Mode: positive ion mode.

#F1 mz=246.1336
> 40 %: m/z 182.1180 [C10H16NO2+ (loss of CH2O2 + H2O)],200.1284 [C10H18NO3+ (loss of CH2O2)]
10–40 %: m/z 98.0968 [C6H12N+],110.0609,122.0966 [C8H12N+],128.0702 [C6H10NO2+],140.1068 [C8H14NO+],158.1189,164.1060 [C10H14NO+ (loss of CH6O4)]
≤ 10 %: m/z 84.0792,87.0308,94.0674,95.0717,97.0271,100.0426,102.0538,108.0800 [C7H10N+],111.0439 [C6H7O2+],112.0455,114.0540 [C5H8NO2+],115.0542,119.0823,122.0583,128.1071 [C7H14NO+],132.0661 [C5H10NO3+],136.1106,138.0547,139.0622,140.0711 [C7H10NO2+],144.0659,154.1246,156.0667,174.1129 [C8H16NO3+ (loss of C3H4O2)],201.1350,202.1414,228.1212
Tentatively CC(C)CC(C(=O)O)N1CC(O)CC1C(=O)O or a related isomer (C11H19NO5, [M+H]+). Likely class: Carboxylic acids and derivatives. Retention time: 0.4 min.
Candidates for C11H19NO5 [M+H]+, with the chance of each: 42% CC(C)CC(C(=O)O)N1CC(O)CC1C(=O)O | 3% CC(=O)C(CCC(=O)O)NC(C(=O)O)C(C)C (in silico) | 55% not listed

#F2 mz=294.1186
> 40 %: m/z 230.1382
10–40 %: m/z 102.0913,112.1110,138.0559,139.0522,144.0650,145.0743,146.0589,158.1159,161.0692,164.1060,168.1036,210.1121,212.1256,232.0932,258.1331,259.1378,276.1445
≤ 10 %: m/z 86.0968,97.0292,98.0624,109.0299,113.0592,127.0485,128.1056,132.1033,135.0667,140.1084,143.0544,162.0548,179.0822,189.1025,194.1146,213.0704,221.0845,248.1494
Composition C11H20NO8+; not identified further. A better scan would help confirm this. Retention time: 0.4 min.

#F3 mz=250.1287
> 40 %: m/z 126.0543 [C6H8NO2+],138.0551 [C7H8NO2+],144.0644 [C6H10NO3+]
10–40 %: m/z 96.0460,97.0276 [C5H5O2+],98.0602 [C5H8NO+],103.0533 [C8H7+],108.0473,115.0541 [C9H7+],116.0705 [C5H10NO2+],120.0803 [C8H10N+],127.0558,130.0437,133.0734,137.0536,139.0518,142.1028,145.0732,157.0779,162.0878,186.0737,189.1057,202.1423,205.1033
≤ 10 %: m/z 84.9583,97.0510,136.0514,149.0716,150.0680,168.0648 [C8H10NO3+ (loss of C2H10O3)],175.0888,176.1148,184.1321,203.0901 [C9H15O5+ (loss of CH5NO)],214.1039,226.0420
Tentative composition C10H20NO6+. Retention time: 0.4 min.
Candidates for C10H19NO6 [M+H]+, with the chance of each: 16% COC1OC(CO)C(O)C(OC)C1NC(C)=O | 8% CCOC1OC(CO)C(O)C(O)C1NC(C)=O | 4% CCCC(=O)NC1C(O)OC(CO)C(O)C1O | 72% not listed

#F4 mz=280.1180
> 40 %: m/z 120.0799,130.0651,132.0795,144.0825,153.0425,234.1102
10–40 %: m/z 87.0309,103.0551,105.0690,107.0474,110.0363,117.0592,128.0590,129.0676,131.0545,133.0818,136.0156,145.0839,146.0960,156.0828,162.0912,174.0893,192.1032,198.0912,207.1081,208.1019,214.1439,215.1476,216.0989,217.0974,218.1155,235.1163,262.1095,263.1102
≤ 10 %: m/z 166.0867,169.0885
Composition C14H18NO5+; not identified further. A better scan would help confirm this. Retention time: 0.5 min.

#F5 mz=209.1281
> 40 %: m/z 149.1070 [C9H13N2+ (loss of C2H4O2)]
10–40 %: m/z 137.0447,150.1111,191.1171 [C11H15N2O+ (loss of H2O)],209.1283 [precursor]
≤ 10 %: m/z 94.0660,110.0350,119.0323,119.0773,120.0811 [C8H10N+ (loss of C3H7NO2)],132.0806 [C9H10N+ (loss of C2H7NO2)],133.0900,135.0894,138.0484,148.1113 [C10H14N+ (loss of CH3NO2)],163.1212,192.1171
Tentative composition C11H17N2O2+. Retention time: 0.6 min.

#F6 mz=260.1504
> 40 %: m/z 128.0706 [C6H10NO2+],140.0718,214.1444 [C11H20NO3+ (loss of CH2O2)]
10–40 %: m/z 110.0600 [C6H8NO+],111.0429 [C6H7O2+],144.1009 [C7H14NO2+],152.1066 [C9H14NO+],154.0904,196.1328 [C11H18NO2+ (loss of CH2O2 + H2O)],215.1468
≤ 10 %: m/z 85.0860,94.0642 [C6H8N+],95.0618,96.0810 [C6H10N+],100.0400 [C4H6NO2+],101.0753,112.0753 [C6H10NO+],113.0611,128.0322,129.0706 [C10H9+],133.1045,135.0692,136.0767,136.1108,139.0909,140.1022,141.0730,142.1239,157.0815,160.0864,162.0546 [C9H8NO2+ (loss of C3H14O3)],166.0861 [C9H12NO2+ (loss of C3H10O3)],174.0557,197.1343,199.1162,215.1776
Tentative composition C12H22NO5+. A better scan would help confirm this. Retention time: 0.6 min.

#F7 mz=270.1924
> 40 %: m/z 183.1496 [C10H19N2O+ (loss of C2H5N3O)],211.1442 [C11H19N2O2+ (loss of CH5N3)]
10–40 %: m/z 98.0601 [C5H8NO+],138.1283 [C9H16N+],166.1264,212.1454,270.1935 [precursor]
≤ 10 %: m/z 101.0590,110.0708,111.0619,113.0331,113.1080 [C6H13N2+],122.0557,124.0872,128.0668,137.0628,140.0685,140.0964,141.1009,141.9660,142.0848,151.0407,151.0836,153.0391,157.0736,167.1241,175.0913,184.1525,198.0938,209.1243,210.1535,224.1293,225.0305,227.1108,228.1690,253.1616
Tentatively cyclo(L-Leu-Arg), CC(C)CC1NC(=O)C(CCCNC(=N)N)NC1=O or a related isomer (C12H23N5O2, [M+H]+). Likely class: Carboxylic acids and derivatives. Retention time: 0.7 min.
Candidates for C12H23N5O2 [M+H]+, with the chance of each: 43% cyclo(L-Leu-Arg), CC(C)CC1NC(=O)C(CCCNC(=N)N)NC1=O | 6% CCC(C)C1NC(=O)C(CCCNC(=N)N)NC1=O (in silico) | 51% not listed

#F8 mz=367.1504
> 40 %: m/z 146.0608 [C9H8NO+],188.0675,252.0733 [C11H12N2O5+•]
10–40 %: m/z 125.0257,130.0644 [C9H8N+],132.0809 [C9H10N+],136.0641,144.0843,156.0788,158.0902,162.0765 [C6H12NO4+],169.0802,170.0591 [C11H8NO+],183.0916 [C12H11N2+],184.0726 [C9H12O4+•],189.0714,192.0524 [C9H8N2O3+•],202.0810,206.0690 [C10H10N2O3+•],218.0638,229.0981,230.0856,234.0623 [C11H10N2O4+•],253.0784,258.1112 [C15H16NO3+],277.1278,303.1362
≤ 10 %: m/z 84.0800 [C5H10N+],110.0581,117.0536 [C5H9O3+],172.0787,193.0561,210.0934,226.0855 [C14H12NO2+],276.1188,322.1622
Tentatively 1-beta-D-Glucopyranosyl-L-tryptophan, NC(Cc1cn(C2OC(CO)C(O)C(O)C2O)c2ccccc12)C(=O)O or a related isomer (C17H22N2O7, [M+H]+). A better scan would help confirm this. Retention time: 0.8 min.
Candidates for C17H22N2O7 [M+H]+, with the chance of each: 42% 1-beta-D-Glucopyranosyl-L-tryptophan, NC(Cc1cn(C2OC(CO)C(O)C(O)C2O)c2ccccc12)C(=O)O | 58% not listed

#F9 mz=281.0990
> 40 %: m/z 136.0614 [C5H6N5+],162.0403 [C6H4N5O+]
10–40 %: m/z 120.0793,180.1020,183.1112 [C7H13N5O+•]
≤ 10 %: m/z 92.0515,94.0379,101.0599 [C5H9O2+],103.0592,110.0779,119.0466,121.0820,130.0483,134.0761,137.0412,160.0471,162.0136,164.0396,164.0711,164.1446,168.1333,170.1237,172.0901,178.0379,178.0883,181.0969,184.0751,189.0997,193.1005,197.1023 [C8H13N4O2+ (loss of C2N2O2)],201.1279,205.0671,212.1260,220.0612,221.0606,223.0562 [C7H7N6O3+ (loss of C3H6O)]
Tentative composition C10H13N6O4+. Retention time: 0.9 min.

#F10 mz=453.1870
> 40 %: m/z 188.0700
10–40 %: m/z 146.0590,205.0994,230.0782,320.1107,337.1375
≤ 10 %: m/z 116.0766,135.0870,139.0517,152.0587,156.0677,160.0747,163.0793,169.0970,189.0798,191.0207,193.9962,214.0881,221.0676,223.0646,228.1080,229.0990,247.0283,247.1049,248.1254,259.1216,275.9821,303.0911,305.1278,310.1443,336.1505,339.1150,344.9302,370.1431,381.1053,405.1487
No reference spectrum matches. No confident formula. Low-mass fragments fit 169.0970 C8H13N2O2+. Retention time: 1.0 min.

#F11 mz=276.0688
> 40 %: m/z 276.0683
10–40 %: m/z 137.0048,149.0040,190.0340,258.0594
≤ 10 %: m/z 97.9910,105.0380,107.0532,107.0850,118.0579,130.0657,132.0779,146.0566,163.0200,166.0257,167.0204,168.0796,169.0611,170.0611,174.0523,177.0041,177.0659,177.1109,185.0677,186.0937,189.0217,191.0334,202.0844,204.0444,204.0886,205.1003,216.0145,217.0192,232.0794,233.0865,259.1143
Composition C14H14NO3S+; not identified further. A better scan would help confirm this. Retention time: 1.0 min.

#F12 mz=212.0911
> 40 %: m/z 166.0860 [C9H12NO2+ (loss of CH2O2)]
10–40 %: m/z 106.0654 [C7H8N+],148.0766,167.0895
≤ 10 %: m/z 96.0805 [C6H10N+],99.0444 [C5H7O2+],110.0638,110.0958 [C7H12N+],112.1145,118.0614,120.0806 [C8H10N+ (loss of C2H4O4)],121.0290,123.0665,125.0890,128.9597,133.0556,134.0637,138.0918 [C8H12NO+ (loss of C2H2O3)],151.1204,162.0904,167.9516,175.1248,200.1287
C10H14NO4+; most likely C10H13NO4 as [M+H]+. No structure assigned. A better scan would help confirm this. Retention time: 1.0 min.

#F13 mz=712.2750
> 40 %: m/z 138.0548 [C7H8NO2+],168.0650 [C8H10NO3+]
10–40 %: m/z 204.0884 [C11H12N2O2+•],419.1690,420.1694 [C14H30NO13+]
≤ 10 %: m/z 98.0593,126.0618,130.1012,138.1450,139.0597,169.0703,170.0693,175.0312,186.0740,205.0909,215.0786,219.0785,233.1214,276.1091,346.0534,347.0471,347.1379,397.8804,401.1507,437.1771,455.1776,495.9139,519.0753,530.0826,531.9761,551.1137,569.7684,622.0222,660.2610,673.2623,689.3912
Tentative composition C28H46N3O18+. Retention time: 1.0 min.

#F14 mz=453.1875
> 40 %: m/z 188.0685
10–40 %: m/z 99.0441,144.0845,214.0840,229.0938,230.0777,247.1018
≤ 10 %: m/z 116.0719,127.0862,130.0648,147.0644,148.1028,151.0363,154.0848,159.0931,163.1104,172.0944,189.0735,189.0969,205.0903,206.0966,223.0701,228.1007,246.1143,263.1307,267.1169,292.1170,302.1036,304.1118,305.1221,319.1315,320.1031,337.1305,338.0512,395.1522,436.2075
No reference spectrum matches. No confident formula. Low-mass fragments fit 130.0648 C9H8N+, 127.0862 C6H11N2O+, 99.0441 C5H7O2+. Retention time: 1.0 min.

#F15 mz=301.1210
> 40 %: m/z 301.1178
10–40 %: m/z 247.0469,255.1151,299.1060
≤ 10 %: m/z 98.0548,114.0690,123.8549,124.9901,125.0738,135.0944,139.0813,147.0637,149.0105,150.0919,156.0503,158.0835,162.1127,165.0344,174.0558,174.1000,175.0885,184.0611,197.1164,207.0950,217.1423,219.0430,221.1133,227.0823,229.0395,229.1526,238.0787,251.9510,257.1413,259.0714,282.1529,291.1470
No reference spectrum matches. No confident formula. Precursor loses CH2O2 to 255.1151. Low-mass fragments fit 162.1127 C7H16NO3+. Retention time: 1.2 min.

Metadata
Organism: Mus musculus
Mass spectrometer: impact
Health: healthy
Method: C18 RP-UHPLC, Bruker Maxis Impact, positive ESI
Material: caecum tissue
Extract: methanol-water (1:1)
Dataset: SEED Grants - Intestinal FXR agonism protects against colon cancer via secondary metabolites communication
Keywords: SEED Grants, Mouse, GNPS, Metabolomics
Repository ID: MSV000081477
